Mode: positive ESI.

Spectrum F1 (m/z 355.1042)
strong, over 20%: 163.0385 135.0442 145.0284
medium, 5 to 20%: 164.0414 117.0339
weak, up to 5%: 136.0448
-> Likely formula C16H18O9 ([M+H]+, ion C16H19O9+). This scan alone may not settle the call. RT 36 s.
Structure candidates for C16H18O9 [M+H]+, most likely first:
Chlorogenic Acid, O=C(C=Cc1ccc(O)c(O)c1)OC1CC(O)(C(=O)O)CC(O)C1O (9%)
O=COC1(O)CC(O)C(O)C(OC(=O)C=Cc2ccc(O)c(O)c2)C1 (5%)
other (86%)
Assigned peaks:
163.0385 = C9H7O3+
145.0284 = C9H5O2+
135.0442 = C8H7O2+
117.0339 = C8H5O+

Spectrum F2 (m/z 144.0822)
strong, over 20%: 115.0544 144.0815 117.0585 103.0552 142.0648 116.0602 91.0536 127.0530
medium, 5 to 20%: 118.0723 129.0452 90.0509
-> Precursor loses 3 H2O to 90.0509. Fragments with one fitting formula: 142.0648 C10H8N+, 115.0544 C9H7+. RT 39 s.

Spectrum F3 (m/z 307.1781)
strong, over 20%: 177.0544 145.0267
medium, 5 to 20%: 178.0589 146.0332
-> [M+H]+ of C15H22N4O3; a weak lead is Feruloyl agmatine, COc1cc(C=CC(=O)NCCCCNC(=N)N)ccc1O or something close to it. This scan alone may not settle the call. RT 39 s.
Structure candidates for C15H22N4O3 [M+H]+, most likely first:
Feruloyl agmatine, COc1cc(C=CC(=O)NCCCCNC(=N)N)ccc1O (41%)
COc1cc(C=CC(=O)NC(N)=NCCCCN)ccc1O (3%)
other (56%)
Assigned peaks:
177.0544 = C10H9O3+

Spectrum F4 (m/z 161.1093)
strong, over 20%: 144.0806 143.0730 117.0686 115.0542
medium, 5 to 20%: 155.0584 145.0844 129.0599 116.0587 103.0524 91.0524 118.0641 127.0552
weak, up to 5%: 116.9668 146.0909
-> No confident match or formula. RT 40 s.

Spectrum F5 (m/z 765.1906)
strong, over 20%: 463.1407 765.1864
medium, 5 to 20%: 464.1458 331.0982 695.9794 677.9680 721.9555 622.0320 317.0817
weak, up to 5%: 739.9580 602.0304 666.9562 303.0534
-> Likely formula C32H38O20 ([M+Na]+, ion C32H38NaO20+). This scan alone may not settle the call. RT 46 s.
Structure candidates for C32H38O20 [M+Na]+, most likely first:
Helicianeoide B, CC1OC(Oc2c(-c3ccc(O)c(O)c3)oc3cc(O)cc(O)c3c2=O)C(OC2OC(COC3OCC(O)C(O)C3O)C(O)C(O)C2O)C(O)C1O (14%)
CC1OC(OCC2OC(Oc3c(-c4ccc(O)c(O)c4)oc4cc(O)cc(O)c4c3=O)C(OC3OCC(O)(CO)C3O)C(O)C2O)C(O)C(O)C1O (11%)
quercetin 3-(2G-xylosylrutinoside), CC1OC(OCC2OC(Oc3c(-c4ccc(O)c(O)c4)oc4cc(O)cc(O)c4c3=O)C(OC3OCC(O)C(O)C3O)C(O)C2O)C(O)C(O)C1O (5%)
CC1OC(OCC2OC(Oc3c(-c4ccc(O)c(O)c4)oc4cc(O)cc(O)c4c3=O)C(O)C(OC3OCC(O)C(O)C3O)C2O)C(O)C(O)C1O (4%)
camellianoside, CC1OC(OCC2OC(Oc3c(-c4ccc(O)c(O)c4)oc4cc(O)cc(O)c4c3=O)C(O)C(O)C2O)C(O)C(OC2OCC(O)C(O)C2O)C1O (3%)
other (63%)
Assigned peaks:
765.1864 = C32H38NaO20+ (precursor)
331.0982 = C21H15O4+
317.0817 = C20H13O4+

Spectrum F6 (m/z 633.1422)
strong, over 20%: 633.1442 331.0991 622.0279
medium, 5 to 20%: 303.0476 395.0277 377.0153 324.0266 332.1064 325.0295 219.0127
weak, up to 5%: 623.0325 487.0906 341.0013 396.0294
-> [M+Na]+ of C27H30O16; a weak lead is RUTIN, CC1OC(OCC2OC(Oc3c(-c4ccc(O)c(O)c4)oc4cc(O)cc(O)c4c3=O)C(O)C(O)C2O)C(O)C(O)C1O or something close to it. Likely class: Flavonoids. RT 58 s.
Structure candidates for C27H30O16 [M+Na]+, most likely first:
RUTIN, CC1OC(OCC2OC(Oc3c(-c4ccc(O)c(O)c4)oc4cc(O)cc(O)c4c3=O)C(O)C(O)C2O)C(O)C(O)C1O (70%)
other (30%)
Assigned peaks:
633.1442 = C27H30NaO16+ (precursor)
377.0153 = C16H9O11+
331.0991 = C12H20NaO9+
303.0476 = C13H12NaO7+
219.0127 = C7H7O8+

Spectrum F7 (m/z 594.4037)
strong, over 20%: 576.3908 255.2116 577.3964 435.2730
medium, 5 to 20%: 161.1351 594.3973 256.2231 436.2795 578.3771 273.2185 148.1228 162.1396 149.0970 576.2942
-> Tentative composition C33H56NO8+. This scan alone may not settle the call. RT 73 s.
Assigned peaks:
594.3973 = C33H56NO8+ (precursor)
576.3908 = C33H54NO7+ (loss of H2O)
435.2730 = C25H39O6+
255.2116 = C19H27+
149.0970 = C10H13O+

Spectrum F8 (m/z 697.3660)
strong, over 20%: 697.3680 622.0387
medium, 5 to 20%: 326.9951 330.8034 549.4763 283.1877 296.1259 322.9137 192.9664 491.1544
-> Tentative composition C37H51N4O9+. The selected precursor is its M+2 isotope peak. RT 76 s.

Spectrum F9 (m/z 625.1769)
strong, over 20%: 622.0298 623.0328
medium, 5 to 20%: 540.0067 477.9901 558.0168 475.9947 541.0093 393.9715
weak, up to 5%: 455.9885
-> The ion is C28H33O16+. Some main peaks are unassigned, so the spectrum may be mixed. RT 93 s.

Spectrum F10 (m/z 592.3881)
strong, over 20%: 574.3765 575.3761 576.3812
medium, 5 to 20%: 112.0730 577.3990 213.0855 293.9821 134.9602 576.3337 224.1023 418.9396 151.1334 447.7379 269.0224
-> Tentative composition C33H54NO8+. This scan alone may not settle the call. RT 96 s.
Assigned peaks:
574.3765 = C33H52NO7+ (loss of H2O)

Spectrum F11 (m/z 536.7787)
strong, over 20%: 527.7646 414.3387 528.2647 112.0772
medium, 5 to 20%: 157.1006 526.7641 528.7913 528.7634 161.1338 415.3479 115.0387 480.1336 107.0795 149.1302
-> Fragments with one fitting formula: 157.1006 C12H13+, 115.0387 C5H7O3+. RT 99 s.

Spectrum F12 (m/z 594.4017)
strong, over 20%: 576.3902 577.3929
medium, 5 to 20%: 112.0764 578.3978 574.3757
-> Tentative composition C33H56NO8+. Likely class: Steroids and steroid derivatives. RT 100 s.
Assigned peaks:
576.3902 = C33H54NO7+ (loss of H2O)
112.0764 = C6H10NO+

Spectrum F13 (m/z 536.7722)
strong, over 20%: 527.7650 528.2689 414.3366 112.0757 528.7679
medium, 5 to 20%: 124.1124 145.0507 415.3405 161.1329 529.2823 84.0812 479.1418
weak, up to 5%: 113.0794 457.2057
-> Fragments with one fitting formula: 161.1329 C12H17+, 124.1124 C8H14N+, 112.0757 C6H10NO+, 84.0812 C5H10N+. RT 100 s.

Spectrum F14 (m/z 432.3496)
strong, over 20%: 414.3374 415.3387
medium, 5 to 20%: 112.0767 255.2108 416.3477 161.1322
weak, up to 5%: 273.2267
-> Likely formula C27H45NO3 ([M+H]+, ion C27H46NO3+). Likely class: Steroids and steroid derivatives. This scan alone may not settle the call. RT 101 s.
Structure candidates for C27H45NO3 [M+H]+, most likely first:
CC1CNC2C(C)C3C(CC4C5CCC6CC(O)CCC6(C)C5CCC43C)OC2(O)C1 (9%)
CC1CNC2(CC1O)OC1CC3C4CCC5CC(O)CCC5(C)C4CCC3(C)C1C2C (5%)
Peimine, CC1CCC2N(C1)CC1C3CC4C(CC(O)C5CC(O)CCC54C)C3CCC1C2(C)O (3%)
other (83%)
Assigned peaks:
414.3374 = C27H44NO2+ (loss of H2O)
255.2108 = C19H27+
161.1322 = C12H17+
112.0767 = C6H10NO+

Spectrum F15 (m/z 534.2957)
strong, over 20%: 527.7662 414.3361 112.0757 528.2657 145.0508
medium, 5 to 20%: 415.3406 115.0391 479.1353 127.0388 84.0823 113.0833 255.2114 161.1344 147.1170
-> Fragments with one fitting formula: 147.1170 C11H15+, 115.0391 C5H7O3+, 112.0757 C6H10NO+. RT 101 s.

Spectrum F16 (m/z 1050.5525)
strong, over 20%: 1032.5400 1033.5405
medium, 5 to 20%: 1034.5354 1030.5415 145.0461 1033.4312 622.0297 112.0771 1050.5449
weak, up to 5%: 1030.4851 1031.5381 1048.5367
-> Likely formula C50H83NO22 ([M+H]+, ion C50H84NO22+). Likely class: Steroids and steroid derivatives. This scan alone may not settle the call. RT 102 s.
Structure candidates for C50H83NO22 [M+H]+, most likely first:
Lycoperoside H, CC1CNC2C(C)C3C(CC4C5CCC6CC(OC7OC(CO)C(OC8OC(CO)C(O)C(OC9OCC(O)C(O)C9O)C8OC8OC(CO)C(O)C(O)C8O)C(O)C7O)CCC6(C)C5CCC43C)OC2(O)C1 (16%)
CC1CNC2(OC3CC4C5CCC6CC(OC7OC(CO)C(OC8OC(CO)C(O)C(OC9OCC(O)C(O)C9O)C8OC8OC(CO)C(O)C(O)C8O)C(O)C7O)CCC6(C)C5CCC4(C)C3C2C)C(O)C1 (in silico) (13%)
other (71%)
Assigned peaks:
1050.5449 = C50H84NO22+ (precursor)
1032.5400 = C50H82NO21+ (loss of H2O)

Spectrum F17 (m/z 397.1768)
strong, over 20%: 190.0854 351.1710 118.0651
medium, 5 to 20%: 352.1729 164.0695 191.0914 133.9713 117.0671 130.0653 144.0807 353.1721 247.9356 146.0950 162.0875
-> The ion is C22H25N2O5+. This scan alone may not settle the call. RT 103 s.

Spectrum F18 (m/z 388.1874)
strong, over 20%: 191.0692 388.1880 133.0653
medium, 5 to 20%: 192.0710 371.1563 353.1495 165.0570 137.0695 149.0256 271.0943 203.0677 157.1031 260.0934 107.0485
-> Likely formula C20H25N3O5 ([M+H]+, ion C20H26N3O5+). This scan alone may not settle the call. RT 111 s.
Assigned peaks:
388.1880 = C20H26N3O5+ (precursor)
353.1495 = C20H21N2O4+ (loss of H2O + NH3)
191.0692 = C9H9N3O2+•
165.0570 = C12H7N+•
133.0653 = C9H9O+
107.0485 = C7H7O+

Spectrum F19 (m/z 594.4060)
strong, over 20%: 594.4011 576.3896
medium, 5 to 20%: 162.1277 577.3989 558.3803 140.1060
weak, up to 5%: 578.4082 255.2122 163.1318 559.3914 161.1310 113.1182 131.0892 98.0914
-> Likely formula C33H55NO8 ([M+H]+, ion C33H56NO8+). RT 126 s.
Assigned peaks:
577.3989 = C33H55NO7+•
576.3896 = C33H54NO7+ (loss of H2O)
558.3803 = C33H52NO6+ (loss of 2 H2O)
255.2122 = C19H27+
162.1277 = C11H16N+

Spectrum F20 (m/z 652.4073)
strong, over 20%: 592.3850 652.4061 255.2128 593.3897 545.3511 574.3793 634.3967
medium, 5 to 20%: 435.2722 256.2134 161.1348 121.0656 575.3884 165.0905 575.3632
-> Precursor loses H2O to 634.3967, C2H4O2 to 592.3850. Fragments with one fitting formula: 121.0656 C8H9O+. RT 131 s.

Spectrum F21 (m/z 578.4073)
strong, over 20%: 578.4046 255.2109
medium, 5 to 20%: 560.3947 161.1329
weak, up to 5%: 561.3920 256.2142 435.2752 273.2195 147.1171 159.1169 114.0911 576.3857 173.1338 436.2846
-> Likely CC1CCC2(NC1)OC1CC3C4CCC5CC(OC6OC(CO)C(O)C(O)C6O)CCC5(C)C4CCC3(C)C1C2C or a close isomer (C33H55NO7, [M+H]+). RT 135 s.
Structure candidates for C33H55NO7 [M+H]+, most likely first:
CC1CCC2(NC1)OC1CC3C4CCC5CC(OC6OC(CO)C(O)C(O)C6O)CCC5(C)C4CCC3(C)C1C2C (71%)
other (29%)
Assigned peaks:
578.4046 = C33H56NO7+ (precursor)
560.3947 = C33H54NO6+ (loss of H2O)
435.2752 = C25H39O6+
255.2109 = C19H27+
161.1329 = C12H17+
159.1169 = C12H15+
147.1171 = C11H15+
114.0911 = C6H12NO+

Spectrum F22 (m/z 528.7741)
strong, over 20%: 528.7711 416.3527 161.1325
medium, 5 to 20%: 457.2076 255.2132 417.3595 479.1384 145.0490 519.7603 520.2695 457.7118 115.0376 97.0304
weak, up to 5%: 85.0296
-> Fragments with one fitting formula: 161.1325 C12H17+. RT 135 s.

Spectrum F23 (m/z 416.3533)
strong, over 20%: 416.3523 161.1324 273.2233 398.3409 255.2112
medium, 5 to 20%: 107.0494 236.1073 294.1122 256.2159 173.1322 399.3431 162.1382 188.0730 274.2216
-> The ion is C27H46NO2+. This scan alone may not settle the call. RT 136 s.

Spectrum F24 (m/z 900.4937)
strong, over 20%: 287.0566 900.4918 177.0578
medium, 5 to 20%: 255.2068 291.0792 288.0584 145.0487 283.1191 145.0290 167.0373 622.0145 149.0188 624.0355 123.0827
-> Tentative composition C45H74NO17+. This scan alone may not settle the call. RT 137 s.
Structure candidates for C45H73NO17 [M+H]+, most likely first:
CC1CC(O)C2C(C)C3C(CC4C5CC=C6CC(OC7OC(CO)C(OC8OC(CO)C(O)C(O)C8OC8OC(CO)C(O)C(O)C8O)C(O)C7O)CCC6(C)C5CCC43C)N2C1 (12%)
other (88%)
Assigned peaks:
900.4918 = C45H74NO17+ (precursor)
287.0566 = C15H11O6+
283.1191 = C14H19O6+
177.0578 = C13H7N+•
145.0290 = C9H5O2+

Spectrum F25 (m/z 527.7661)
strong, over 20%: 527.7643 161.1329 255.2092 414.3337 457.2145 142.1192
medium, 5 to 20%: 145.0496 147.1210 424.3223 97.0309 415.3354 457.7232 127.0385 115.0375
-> Fragments with one fitting formula: 161.1329 C12H17+. RT 140 s.

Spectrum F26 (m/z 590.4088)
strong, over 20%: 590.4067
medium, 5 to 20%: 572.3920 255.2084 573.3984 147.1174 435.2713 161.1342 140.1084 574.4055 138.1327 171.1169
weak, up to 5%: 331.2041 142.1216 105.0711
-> Tentative composition C34H56NO7+. This scan alone may not settle the call. RT 143 s.

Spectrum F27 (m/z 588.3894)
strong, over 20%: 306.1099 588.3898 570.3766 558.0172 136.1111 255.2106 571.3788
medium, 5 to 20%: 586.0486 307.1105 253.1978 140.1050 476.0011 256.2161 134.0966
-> Precursor loses H2O to 570.3766. Fragments with one fitting formula: 134.0966 C9H12N+. RT 146 s.

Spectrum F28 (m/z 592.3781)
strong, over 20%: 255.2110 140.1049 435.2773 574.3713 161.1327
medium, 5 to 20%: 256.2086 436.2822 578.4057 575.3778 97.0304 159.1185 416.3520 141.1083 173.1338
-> Fragments with one fitting formula: 161.1327 C12H17+. RT 149 s.

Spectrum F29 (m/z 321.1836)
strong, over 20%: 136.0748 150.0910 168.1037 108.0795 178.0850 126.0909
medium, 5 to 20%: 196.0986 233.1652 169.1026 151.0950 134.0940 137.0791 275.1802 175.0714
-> Likely formula C17H24N2O4 ([M+H]+, ion C17H25N2O4+). This scan alone may not settle the call. RT 155 s.
Assigned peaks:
233.1652 = C14H21N2O+ (loss of C3H4O3)
175.0714 = C6H11N2O4+
150.0910 = C9H12NO+
136.0748 = C8H10NO+
126.0909 = C7H12NO+

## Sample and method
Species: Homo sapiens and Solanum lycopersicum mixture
Acquired on: maXis
Run details: material: mixture of human serum (NIST SRM 1950), human fecal extracts and tomato seedling extract; serum percent: 0; extract: 70/30 methanol/water, SPE Oasis HLB
Study: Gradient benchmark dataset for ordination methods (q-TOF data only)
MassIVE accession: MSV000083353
